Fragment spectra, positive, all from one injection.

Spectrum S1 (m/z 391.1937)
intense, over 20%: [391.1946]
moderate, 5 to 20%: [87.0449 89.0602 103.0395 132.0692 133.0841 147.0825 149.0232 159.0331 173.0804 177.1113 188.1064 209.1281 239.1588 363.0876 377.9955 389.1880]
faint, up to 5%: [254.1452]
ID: Tentative composition C16H32NaO9+. This ion alone may not settle the call. Observed at 3.2 min.

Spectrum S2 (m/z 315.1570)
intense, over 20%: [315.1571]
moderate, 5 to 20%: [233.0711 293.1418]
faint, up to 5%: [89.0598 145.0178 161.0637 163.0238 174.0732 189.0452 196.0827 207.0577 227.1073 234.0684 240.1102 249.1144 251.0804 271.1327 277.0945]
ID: Tentative composition C19H23O4+. A better scan would help confirm this. Observed at 3.0 min.

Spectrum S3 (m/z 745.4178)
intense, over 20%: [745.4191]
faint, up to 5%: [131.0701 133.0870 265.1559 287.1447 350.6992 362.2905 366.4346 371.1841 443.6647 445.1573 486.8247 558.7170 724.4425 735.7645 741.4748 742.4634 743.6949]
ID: Tentative composition C32H66NaO17+. A better scan would help confirm this. Observed at 3.2 min.

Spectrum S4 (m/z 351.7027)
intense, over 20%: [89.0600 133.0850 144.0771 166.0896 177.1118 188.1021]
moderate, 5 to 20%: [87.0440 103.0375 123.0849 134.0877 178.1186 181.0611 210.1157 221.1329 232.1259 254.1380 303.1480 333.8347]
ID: Fragments with one fitting formula: 89.0600 C4H9O2+, 87.0440 C4H7O2+. Often a marker: 89.0600 (polyethylene glycol unit); isomers are possible. Formula: undetermined. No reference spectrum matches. Observed at 3.1 min.

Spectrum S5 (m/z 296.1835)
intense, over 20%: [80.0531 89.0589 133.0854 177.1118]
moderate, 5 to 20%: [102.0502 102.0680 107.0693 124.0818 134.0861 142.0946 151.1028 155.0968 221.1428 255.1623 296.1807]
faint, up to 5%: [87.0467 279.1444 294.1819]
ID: Fragments with one fitting formula: 107.0693 C4H11O3+, 89.0589 C4H9O2+. Often a marker: 89.0589 (polyethylene glycol unit); isomers are possible. Formula: undetermined. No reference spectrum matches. Observed at 3.0 min.

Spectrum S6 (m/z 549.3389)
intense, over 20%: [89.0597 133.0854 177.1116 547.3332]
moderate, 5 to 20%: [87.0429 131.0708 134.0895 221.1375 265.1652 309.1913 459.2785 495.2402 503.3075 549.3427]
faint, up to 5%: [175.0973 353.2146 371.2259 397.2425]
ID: Fragments with one fitting formula: 131.0708 C6H11O3+, 89.0597 C4H9O2+, 87.0429 C4H7O2+. Often a marker: 89.0597 (polyethylene glycol unit); isomers are possible. Formula: undetermined. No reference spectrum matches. Observed at 2.9 min.

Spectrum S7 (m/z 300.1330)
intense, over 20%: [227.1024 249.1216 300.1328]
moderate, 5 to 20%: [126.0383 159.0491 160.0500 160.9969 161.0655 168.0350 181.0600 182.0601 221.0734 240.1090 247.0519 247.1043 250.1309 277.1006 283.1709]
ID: Tentative composition C11H19ClN7O+. A better scan would help confirm this. Observed at 2.9 min.

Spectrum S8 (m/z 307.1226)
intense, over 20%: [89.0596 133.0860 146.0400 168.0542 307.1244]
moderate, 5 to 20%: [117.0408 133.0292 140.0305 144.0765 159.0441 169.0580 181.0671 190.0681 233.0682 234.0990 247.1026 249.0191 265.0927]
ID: Fragments with one fitting formula: 133.0860 C6H13O3+, 89.0596 C4H9O2+. Often a marker: 133.0860 (polyethylene glycol unit), 89.0596 (polyethylene glycol unit); isomers are possible. Formula: undetermined. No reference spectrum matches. Observed at 2.9 min.

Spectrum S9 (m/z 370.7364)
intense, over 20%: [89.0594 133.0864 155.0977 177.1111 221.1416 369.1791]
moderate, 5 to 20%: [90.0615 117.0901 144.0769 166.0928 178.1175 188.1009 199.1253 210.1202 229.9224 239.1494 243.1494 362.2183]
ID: Fragments with one fitting formula: 133.0864 C6H13O3+, 89.0594 C4H9O2+. Often a marker: 133.0864 (polyethylene glycol unit), 89.0594 (polyethylene glycol unit); isomers are possible. Formula: undetermined. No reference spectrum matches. Observed at 3.1 min.

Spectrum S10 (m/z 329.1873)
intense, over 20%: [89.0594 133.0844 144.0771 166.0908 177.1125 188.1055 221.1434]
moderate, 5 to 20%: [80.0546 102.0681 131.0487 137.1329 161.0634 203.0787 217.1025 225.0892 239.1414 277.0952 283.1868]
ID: Fragments with one fitting formula: 137.1329 C10H17+, 89.0594 C4H9O2+. Often a marker: 89.0594 (polyethylene glycol unit); isomers are possible. Formula: undetermined. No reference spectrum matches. Observed at 3.0 min.

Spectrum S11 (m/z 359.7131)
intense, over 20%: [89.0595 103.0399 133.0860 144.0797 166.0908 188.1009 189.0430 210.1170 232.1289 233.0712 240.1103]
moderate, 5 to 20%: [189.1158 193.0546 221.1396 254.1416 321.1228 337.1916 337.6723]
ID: Fragments with one fitting formula: 144.0797 C10H10N+, 133.0860 C6H13O3+, 89.0595 C4H9O2+. Often a marker: 133.0860 (polyethylene glycol unit), 89.0595 (polyethylene glycol unit); isomers are possible. Formula: undetermined. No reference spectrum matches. Observed at 3.1 min.

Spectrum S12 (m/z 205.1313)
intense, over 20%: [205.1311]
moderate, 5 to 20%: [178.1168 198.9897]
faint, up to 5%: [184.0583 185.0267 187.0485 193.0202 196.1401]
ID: The ion is C10H18N2NaO+. A better scan would help confirm this. Observed at 3.2 min.

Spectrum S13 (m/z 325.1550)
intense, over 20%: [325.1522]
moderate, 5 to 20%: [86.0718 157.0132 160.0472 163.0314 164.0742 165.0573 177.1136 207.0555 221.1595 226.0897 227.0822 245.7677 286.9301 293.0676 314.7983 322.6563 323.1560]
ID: Tentative composition C19H21N2O3+. A better scan would help confirm this. Observed at 3.0 min.

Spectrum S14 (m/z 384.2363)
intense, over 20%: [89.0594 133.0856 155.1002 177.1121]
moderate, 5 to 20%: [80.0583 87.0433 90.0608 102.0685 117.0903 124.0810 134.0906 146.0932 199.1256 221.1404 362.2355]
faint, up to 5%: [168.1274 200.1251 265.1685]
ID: Fragments with one fitting formula: 89.0594 C4H9O2+, 87.0433 C4H7O2+. Often a marker: 89.0594 (polyethylene glycol unit); isomers are possible. Candidate ion formulas, none certain: C20H34NO6+ (53% of fragment height). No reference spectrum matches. Observed at 3.2 min.

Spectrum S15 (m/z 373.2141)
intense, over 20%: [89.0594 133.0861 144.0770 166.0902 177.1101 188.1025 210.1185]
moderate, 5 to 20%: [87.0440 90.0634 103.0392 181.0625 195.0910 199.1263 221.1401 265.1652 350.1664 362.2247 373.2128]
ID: Probably not a sample metabolite as such: magnesium adduct ion, MgC11H33N4O8+. Observed at 3.1 min.

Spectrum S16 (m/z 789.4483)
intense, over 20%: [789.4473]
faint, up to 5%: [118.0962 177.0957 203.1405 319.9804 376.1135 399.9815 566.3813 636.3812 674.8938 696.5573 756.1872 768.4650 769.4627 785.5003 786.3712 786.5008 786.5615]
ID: Tentative composition C34H70NaO18+. This ion alone may not settle the call. Observed at 3.2 min.

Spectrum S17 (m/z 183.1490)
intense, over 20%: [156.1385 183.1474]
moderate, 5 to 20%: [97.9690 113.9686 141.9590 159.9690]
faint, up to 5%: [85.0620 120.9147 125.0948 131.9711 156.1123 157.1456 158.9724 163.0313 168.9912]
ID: Likely formula C10H18N2O ([M+H]+, ion C10H19N2O+). Observed at 3.2 min.
Fragment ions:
- 183.1474 C10H19N2O+ (precursor)
- 156.1385 C9H18NO+

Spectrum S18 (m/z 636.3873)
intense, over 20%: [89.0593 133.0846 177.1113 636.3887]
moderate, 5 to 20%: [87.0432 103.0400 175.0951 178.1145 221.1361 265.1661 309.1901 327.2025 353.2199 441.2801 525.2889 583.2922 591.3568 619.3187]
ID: Fragments with one fitting formula: 89.0593 C4H9O2+, 87.0432 C4H7O2+. Often a marker: 89.0593 (polyethylene glycol unit); isomers are possible. Formula: undetermined. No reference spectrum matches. Observed at 3.0 min.

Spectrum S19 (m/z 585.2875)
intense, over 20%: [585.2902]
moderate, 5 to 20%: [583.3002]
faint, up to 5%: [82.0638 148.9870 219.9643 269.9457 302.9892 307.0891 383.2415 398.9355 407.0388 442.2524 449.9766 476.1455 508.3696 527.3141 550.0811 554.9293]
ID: Tentative composition C24H50KO13+. A better scan would help confirm this. Observed at 2.9 min.

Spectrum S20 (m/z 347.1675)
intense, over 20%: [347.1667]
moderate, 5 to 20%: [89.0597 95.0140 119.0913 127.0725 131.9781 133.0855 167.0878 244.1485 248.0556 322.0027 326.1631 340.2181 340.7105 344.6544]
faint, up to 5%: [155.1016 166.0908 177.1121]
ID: Tentative composition C14H28NaO8+. This ion alone may not settle the call. Observed at 3.1 min.

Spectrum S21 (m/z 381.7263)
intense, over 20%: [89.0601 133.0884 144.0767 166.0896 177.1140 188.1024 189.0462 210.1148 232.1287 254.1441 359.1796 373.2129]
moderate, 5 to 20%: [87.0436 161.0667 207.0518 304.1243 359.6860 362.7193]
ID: Fragments with one fitting formula: 89.0601 C4H9O2+, 87.0436 C4H7O2+. Often a marker: 89.0601 (polyethylene glycol unit); isomers are possible. Formula: undetermined. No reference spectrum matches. Observed at 3.1 min.

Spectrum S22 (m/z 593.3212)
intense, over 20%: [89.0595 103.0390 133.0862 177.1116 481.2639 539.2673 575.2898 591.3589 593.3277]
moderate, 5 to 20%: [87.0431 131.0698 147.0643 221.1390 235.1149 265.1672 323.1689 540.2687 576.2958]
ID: Fragments with one fitting formula: 133.0862 C6H13O3+, 103.0390 C4H7O3+, 89.0595 C4H9O2+, 87.0431 C4H7O2+. Often a marker: 133.0862 (polyethylene glycol unit), 89.0595 (polyethylene glycol unit); isomers are possible. Formula: undetermined. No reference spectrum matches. Observed at 2.9 min.

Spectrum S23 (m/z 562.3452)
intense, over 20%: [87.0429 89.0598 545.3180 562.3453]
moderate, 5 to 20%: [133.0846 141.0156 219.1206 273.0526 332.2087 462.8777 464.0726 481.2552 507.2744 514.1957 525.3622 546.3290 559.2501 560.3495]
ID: Likely formula C24H48O13 ([M+NH4]+, ion C24H52NO13+). A better scan would help confirm this. Observed at 3.2 min.
Possible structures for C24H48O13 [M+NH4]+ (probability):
- CC(=O)OCCOCCOCCOCCOCCOCCOCCOCCOCCOCCOCCO (in silico), p=19%
- none of these, p=81%
Fragment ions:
- 562.3453 C24H52NO13+ (precursor)
- 545.3180 C24H49O13+
- 89.0598 C4H9O2+
- 87.0429 C4H7O2+

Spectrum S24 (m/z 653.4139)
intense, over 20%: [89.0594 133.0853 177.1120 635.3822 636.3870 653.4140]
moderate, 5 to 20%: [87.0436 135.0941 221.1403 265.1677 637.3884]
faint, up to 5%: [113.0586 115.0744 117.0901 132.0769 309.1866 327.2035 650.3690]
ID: Fragments with one fitting formula: 89.0594 C4H9O2+, 87.0436 C4H7O2+. Often a marker: 89.0594 (polyethylene glycol unit); isomers are possible. Formula: undetermined. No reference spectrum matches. Observed at 3.0 min.

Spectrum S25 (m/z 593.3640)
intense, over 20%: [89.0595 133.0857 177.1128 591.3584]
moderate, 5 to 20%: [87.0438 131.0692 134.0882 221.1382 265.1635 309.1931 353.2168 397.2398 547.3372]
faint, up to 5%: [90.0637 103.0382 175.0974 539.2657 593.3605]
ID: Fragments with one fitting formula: 89.0595 C4H9O2+, 87.0438 C4H7O2+. Often a marker: 89.0595 (polyethylene glycol unit); isomers are possible. Formula: undetermined. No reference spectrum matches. Observed at 3.0 min.

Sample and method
Sample origin: Homo sapiens
Mass spectrometer: maXis impact HD
This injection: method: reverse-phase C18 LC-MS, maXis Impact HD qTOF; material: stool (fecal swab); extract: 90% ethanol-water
Study: American Gut Phase 1 - Metabolomics
Tags: human, stool, fecal, metabolome
Repository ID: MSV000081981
